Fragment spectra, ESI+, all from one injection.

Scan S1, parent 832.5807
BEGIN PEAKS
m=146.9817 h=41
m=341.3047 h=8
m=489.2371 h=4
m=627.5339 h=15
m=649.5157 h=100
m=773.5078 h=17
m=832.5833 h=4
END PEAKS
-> A weak lead: PC 38:4, C46H84NO8P, [M+Na]+. Eluted at 20.9 min.
Fragment ions: 832.5833 C46H84NNaO8P+ precursor; 773.5078 C43H75NaO8P+; 341.3047 C21H41O3+; 146.9817 C2H5NaO4P+

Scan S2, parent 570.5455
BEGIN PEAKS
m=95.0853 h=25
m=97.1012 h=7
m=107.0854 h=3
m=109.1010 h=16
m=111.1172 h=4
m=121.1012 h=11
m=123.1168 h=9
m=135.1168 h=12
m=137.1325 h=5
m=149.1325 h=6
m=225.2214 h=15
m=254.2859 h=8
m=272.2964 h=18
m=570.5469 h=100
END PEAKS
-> Tentative composition C35H72NO4+. This scan alone may not settle the call. Eluted at 22.7 min.
Fragment ions: 570.5469 C35H72NO4+ precursor; 225.2214 C15H29O+; 149.1325 C11H17+; 137.1325 C10H17+; 135.1168 C10H15+; 123.1168 C9H15+; 121.1012 C9H13+; 111.1172 C8H15+; 109.1010 C8H13+; 107.0854 C8H11+; 97.1012 C7H13+; 95.0853 C7H11+

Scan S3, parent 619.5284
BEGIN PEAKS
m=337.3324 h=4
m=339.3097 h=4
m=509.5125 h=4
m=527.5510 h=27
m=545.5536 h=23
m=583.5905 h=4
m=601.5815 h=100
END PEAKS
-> Reads as inorganic or metal-containing ion. Eluted at 22.6 min.

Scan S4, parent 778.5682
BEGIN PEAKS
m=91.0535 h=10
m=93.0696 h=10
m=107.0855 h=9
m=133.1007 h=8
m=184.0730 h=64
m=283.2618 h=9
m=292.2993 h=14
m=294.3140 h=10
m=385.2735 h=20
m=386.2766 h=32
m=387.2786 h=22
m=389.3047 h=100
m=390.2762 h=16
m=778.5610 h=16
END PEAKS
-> Low-mass fragments fit 133.1007 C10H13+, 107.0855 C8H11+, 93.0696 C7H9+, 91.0535 C7H7+. Eluted at 21.7 min.

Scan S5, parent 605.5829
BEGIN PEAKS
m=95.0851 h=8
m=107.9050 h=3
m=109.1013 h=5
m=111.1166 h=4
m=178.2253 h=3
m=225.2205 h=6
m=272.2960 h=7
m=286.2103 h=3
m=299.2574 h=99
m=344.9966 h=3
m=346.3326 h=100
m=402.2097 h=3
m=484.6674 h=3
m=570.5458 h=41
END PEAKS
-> Neutral losses: H2O + NH3 to 570.5458. Low-mass fragments fit 95.0851 C7H11+. Eluted at 22.7 min.

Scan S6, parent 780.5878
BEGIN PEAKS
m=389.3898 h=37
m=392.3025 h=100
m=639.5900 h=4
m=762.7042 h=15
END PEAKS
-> Tentative composition C45H83NO7P+. Eluted at 22.8 min.

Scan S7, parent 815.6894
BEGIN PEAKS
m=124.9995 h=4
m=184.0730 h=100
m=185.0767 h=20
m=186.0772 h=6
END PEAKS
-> Probably SM 42:2;O2, C47H93N2O6P, as [M+H]+. The selected precursor is its M+2 isotope peak. Eluted at 23.1 min.

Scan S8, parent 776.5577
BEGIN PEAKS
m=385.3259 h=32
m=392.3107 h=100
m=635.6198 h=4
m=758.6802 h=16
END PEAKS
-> Ion formula C45H79NO7P+; adduct and structure open. This scan alone may not settle the call. Eluted at 21.7 min.

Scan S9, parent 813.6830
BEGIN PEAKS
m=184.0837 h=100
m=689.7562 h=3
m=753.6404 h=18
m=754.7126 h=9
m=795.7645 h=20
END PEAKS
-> Probably SM 42:2;O2, C47H93N2O6P, as [M+H]+. This scan alone may not settle the call. Eluted at 23.1 min.
Fragment ions: 184.0837 C8H12N2O3+•

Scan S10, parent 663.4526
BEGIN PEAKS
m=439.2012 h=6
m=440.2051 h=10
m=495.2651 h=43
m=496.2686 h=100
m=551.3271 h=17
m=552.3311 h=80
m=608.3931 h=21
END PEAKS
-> Likely Tris(2,4-di-tert-butylphenyl)phosphate, CC(C)(C)c1ccc(OP(=O)(Oc2ccc(C(C)(C)C)cc2C(C)(C)C)Oc2ccc(C(C)(C)C)cc2C(C)(C)C)c(C(C)(C)C)c1 (C42H63O4P, [M+H]+). Eluted at 21.3 min.

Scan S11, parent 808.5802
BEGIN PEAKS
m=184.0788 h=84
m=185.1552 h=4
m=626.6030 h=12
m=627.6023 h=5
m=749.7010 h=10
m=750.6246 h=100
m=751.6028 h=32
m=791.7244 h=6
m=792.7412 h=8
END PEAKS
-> Tentative composition C44H84NNaO8P+. This scan alone may not settle the call. Eluted at 21.2 min.

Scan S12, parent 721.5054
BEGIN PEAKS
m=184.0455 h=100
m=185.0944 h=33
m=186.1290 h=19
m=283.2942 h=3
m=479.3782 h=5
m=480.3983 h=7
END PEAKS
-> Tentative composition C38H73O12+. This scan alone may not settle the call. Some main peaks are unassigned, so the spectrum may be mixed. Eluted at 21.3 min.

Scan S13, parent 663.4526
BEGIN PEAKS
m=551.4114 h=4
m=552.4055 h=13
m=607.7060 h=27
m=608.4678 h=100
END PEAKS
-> Ion formula C42H64O4P+; adduct and structure open. This scan alone may not settle the call. Some main peaks are unassigned, so the spectrum may be mixed. Eluted at 21.3 min.

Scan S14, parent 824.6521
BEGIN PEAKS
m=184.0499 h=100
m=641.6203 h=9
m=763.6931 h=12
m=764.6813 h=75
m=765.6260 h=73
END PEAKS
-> Ion formula C48H91NO7P+; adduct and structure open. This scan alone may not settle the call. Eluted at 22.7 min.

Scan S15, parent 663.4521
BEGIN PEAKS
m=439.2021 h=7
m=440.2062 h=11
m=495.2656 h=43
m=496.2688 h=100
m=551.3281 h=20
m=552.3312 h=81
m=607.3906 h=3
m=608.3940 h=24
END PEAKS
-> Likely Tris(2,4-di-tert-butylphenyl)phosphate, CC(C)(C)c1ccc(OP(=O)(Oc2ccc(C(C)(C)C)cc2C(C)(C)C)Oc2ccc(C(C)(C)C)cc2C(C)(C)C)c(C(C)(C)C)c1 (C42H63O4P, [M+H]+). Eluted at 21.2 min.

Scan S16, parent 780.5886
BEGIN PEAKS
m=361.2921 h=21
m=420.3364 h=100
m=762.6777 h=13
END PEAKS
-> Ion formula C45H83NO7P+; adduct and structure open. Class: Glycerophospholipids. This scan alone may not settle the call. Eluted at 23.1 min.

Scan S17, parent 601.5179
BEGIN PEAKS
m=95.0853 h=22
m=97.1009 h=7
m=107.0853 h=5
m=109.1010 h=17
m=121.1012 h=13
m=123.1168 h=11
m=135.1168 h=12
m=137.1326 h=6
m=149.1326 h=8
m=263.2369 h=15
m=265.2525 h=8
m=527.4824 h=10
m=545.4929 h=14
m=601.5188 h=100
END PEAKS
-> Tentative composition C39H69O4+. Eluted at 22.5 min.
Fragment ions: 601.5188 C39H69O4+ precursor; 545.4929 C36H65O3+; 527.4824 C36H63O2+; 265.2525 C18H33O+; 263.2369 C18H31O+; 149.1326 C11H17+; 137.1326 C10H17+; 135.1168 C10H15+; 123.1168 C9H15+; 121.1012 C9H13+; 109.1010 C8H13+; 107.0853 C8H11+; 97.1009 C7H13+; 95.0853 C7H11+

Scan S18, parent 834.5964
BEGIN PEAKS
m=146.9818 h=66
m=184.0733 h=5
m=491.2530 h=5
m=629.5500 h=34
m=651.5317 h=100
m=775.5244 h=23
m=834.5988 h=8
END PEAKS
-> Tentative composition C46H86NNaO8P+. Class: Glycerophospholipids. Eluted at 21.5 min.
Fragment ions: 834.5988 C46H86NNaO8P+ precursor; 775.5244 C43H77NaO8P+; 629.5500 C41H73O4+; 491.2530 C25H41NaO6P+; 146.9818 C2H5NaO4P+

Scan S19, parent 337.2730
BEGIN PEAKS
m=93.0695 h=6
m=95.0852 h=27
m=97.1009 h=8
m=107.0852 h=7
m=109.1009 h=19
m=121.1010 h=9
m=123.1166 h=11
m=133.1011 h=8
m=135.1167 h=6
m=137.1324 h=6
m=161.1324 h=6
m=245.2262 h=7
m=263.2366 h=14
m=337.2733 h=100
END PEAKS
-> A weak lead: MG 18:2, C21H38O4, [M+H-H2O]+. Eluted at 22.6 min.
Fragment ions: 337.2733 C21H37O3+ precursor; 263.2366 C18H31O+; 245.2262 C18H29+; 161.1324 C12H17+; 137.1324 C10H17+; 135.1167 C10H15+; 133.1011 C10H13+; 123.1166 C9H15+; 121.1010 C9H13+; 109.1009 C8H13+; 107.0852 C8H11+; 97.1009 C7H13+; 95.0852 C7H11+; 93.0695 C7H9+

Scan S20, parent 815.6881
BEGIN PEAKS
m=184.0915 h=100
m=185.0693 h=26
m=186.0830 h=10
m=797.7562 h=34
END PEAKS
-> Tentative composition C47H94N2O6P+. The selected precursor is its M+2 isotope peak. Eluted at 23.2 min.

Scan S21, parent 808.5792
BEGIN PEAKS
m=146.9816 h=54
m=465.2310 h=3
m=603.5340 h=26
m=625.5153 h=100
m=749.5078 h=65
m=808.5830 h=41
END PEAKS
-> Tentative composition C44H84NNaO8P+. Class: Glycerophospholipids. Eluted at 21.0 min.
Fragment ions: 808.5830 C44H84NNaO8P+ precursor; 749.5078 C41H75NaO8P+; 146.9816 C2H5NaO4P+

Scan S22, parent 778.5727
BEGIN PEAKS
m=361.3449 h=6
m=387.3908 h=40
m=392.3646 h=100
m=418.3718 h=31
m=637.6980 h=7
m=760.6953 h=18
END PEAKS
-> Ion formula C45H81NO7P+; adduct and structure open. Class: Glycerophospholipids. This scan alone may not settle the call. Eluted at 22.0 min.
Fragment ions: 361.3449 C25H45O+

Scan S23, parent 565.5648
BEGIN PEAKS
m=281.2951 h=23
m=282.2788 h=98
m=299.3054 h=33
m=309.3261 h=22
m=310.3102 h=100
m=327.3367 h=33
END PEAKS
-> Likely N-[2-(hexadecanoylamino)ethyl]octadecanamide, CCCCCCCCCCCCCCCCCC(=O)NCCNC(=O)CCCCCCCCCCCCCCC or a close isomer (C36H72N2O2, [M+H]+). Class: Fatty Acyls. Eluted at 22.9 min.
Ranked candidates for C36H72N2O2 [M+H]+: N-[2-(hexadecanoylamino)ethyl]octadecanamide, CCCCCCCCCCCCCCCCCC(=O)NCCNC(=O)CCCCCCCCCCCCCCC, p=0.73; something else, p=0.27
Fragment ions: 327.3367 C20H43N2O+; 310.3102 C20H40NO+; 309.3261 C20H41N2+; 299.3054 C18H39N2O+; 282.2788 C18H36NO+; 281.2951 C18H37N2+

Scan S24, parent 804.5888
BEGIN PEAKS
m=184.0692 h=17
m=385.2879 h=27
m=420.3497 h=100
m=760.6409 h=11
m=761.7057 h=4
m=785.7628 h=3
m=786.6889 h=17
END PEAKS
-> Ion formula C47H83NO7P+; adduct and structure open. Class: Glycerophospholipids. This scan alone may not settle the call. Eluted at 22.9 min.
Fragment ions: 385.2879 C29H37+

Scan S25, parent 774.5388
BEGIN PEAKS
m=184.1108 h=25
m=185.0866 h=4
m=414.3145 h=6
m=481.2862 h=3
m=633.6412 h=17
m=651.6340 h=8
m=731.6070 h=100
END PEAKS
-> Ion formula C43H78NNaO7P+; adduct and structure open. Another ion of the same compound would help confirm this. Some main peaks are unassigned, so the spectrum may be mixed. Eluted at 21.9 min.

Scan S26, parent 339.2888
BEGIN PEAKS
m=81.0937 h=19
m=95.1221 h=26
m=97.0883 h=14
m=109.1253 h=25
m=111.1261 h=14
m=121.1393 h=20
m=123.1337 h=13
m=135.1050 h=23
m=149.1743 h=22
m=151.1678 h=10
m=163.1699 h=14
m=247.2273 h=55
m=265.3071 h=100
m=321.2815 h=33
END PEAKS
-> Tentative composition C21H39O3+. Eluted at 22.6 min.

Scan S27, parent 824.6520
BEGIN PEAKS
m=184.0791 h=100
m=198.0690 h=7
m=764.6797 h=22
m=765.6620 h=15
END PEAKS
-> Tentative composition C48H91NO7P+. This scan alone may not settle the call. Some main peaks are unassigned, so the spectrum may be mixed. Eluted at 23.1 min.

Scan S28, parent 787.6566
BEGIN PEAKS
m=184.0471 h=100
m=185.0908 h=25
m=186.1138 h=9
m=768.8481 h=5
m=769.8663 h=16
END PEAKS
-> Tentative composition C45H90N2O6P+. The selected precursor is its M+2 isotope peak. Eluted at 22.2 min.

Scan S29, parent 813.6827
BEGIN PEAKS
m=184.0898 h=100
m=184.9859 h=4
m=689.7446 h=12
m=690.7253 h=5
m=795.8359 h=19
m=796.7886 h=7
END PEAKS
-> Tentative composition C47H94N2O6P+. This scan alone may not settle the call. Eluted at 23.0 min.

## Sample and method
Organism: Homo sapiens
Mass spectrometer: LTQ Velos ETD
Study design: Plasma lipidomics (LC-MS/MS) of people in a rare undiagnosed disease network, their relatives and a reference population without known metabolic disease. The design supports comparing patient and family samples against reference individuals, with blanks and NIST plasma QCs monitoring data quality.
Material: blood plasma
Clinical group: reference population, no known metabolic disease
Method: LC-MS/MS lipidomics positive mode
Study: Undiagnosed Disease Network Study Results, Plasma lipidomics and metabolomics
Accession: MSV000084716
